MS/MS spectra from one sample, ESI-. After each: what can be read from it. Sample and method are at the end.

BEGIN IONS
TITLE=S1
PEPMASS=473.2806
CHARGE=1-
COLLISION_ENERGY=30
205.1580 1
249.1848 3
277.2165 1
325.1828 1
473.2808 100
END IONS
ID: Ion formula probably C28H42O4P-. This scan alone may not settle the call. It comes off at 11.2 min.

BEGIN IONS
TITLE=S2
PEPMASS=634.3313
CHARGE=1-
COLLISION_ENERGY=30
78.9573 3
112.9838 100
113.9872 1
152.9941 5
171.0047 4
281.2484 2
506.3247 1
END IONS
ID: Ion formula probably C28H54NNaO11P-. This ion alone may not settle the call. Much of the strong signal is not assigned to this ion. It comes off at 11.3 min.

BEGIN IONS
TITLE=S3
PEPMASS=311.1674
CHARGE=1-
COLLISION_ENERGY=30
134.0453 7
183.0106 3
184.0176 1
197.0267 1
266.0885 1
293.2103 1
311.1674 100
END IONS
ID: Composition C17H27O3S-; not identified further. It comes off at 11.3 min.

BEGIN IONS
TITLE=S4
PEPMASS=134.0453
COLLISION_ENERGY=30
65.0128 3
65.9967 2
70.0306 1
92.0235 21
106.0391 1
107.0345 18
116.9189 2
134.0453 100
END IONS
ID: Precursor loses HCN to 107.0345. It comes off at 11.3 min.

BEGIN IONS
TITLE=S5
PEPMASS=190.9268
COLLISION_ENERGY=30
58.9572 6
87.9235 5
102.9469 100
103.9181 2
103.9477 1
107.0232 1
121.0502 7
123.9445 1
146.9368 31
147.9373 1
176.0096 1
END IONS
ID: Reads as inorganic or metal-containing ion. It comes off at 11.3 min.

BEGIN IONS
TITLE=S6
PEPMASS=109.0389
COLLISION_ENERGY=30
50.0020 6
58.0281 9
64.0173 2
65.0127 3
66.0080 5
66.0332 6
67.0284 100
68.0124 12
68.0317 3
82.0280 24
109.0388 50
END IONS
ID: Precursor loses HCN to 82.0280, C2H2O to 67.0284. It comes off at 11.3 min.

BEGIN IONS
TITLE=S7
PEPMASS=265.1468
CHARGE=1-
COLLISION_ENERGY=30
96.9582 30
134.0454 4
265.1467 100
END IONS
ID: [M-H]- of C12H26O4S; probably Dodecyl sulfate, CCCCCCCCCCCCOS(=O)(=O)O or a near isomer. It comes off at 11.3 min.

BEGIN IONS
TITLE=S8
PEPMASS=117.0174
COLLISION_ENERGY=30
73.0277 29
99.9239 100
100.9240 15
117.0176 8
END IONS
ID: Reads as inorganic or metal-containing ion. The spectrum may be mixed. It comes off at 11.3 min.

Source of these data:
Organism: Homo sapiens
Study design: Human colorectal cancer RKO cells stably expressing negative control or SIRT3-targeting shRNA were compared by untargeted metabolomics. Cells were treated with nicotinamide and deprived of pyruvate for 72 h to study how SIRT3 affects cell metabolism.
Time: 72 h pyruvate deprivation
Method: negative mode, HSS T3 reversed phase
Strain: RKO
Treatment: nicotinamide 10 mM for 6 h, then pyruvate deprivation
Genotype: SIRT3 knockdown (shSIRT3)
Material: colorectal cancer cells
Study: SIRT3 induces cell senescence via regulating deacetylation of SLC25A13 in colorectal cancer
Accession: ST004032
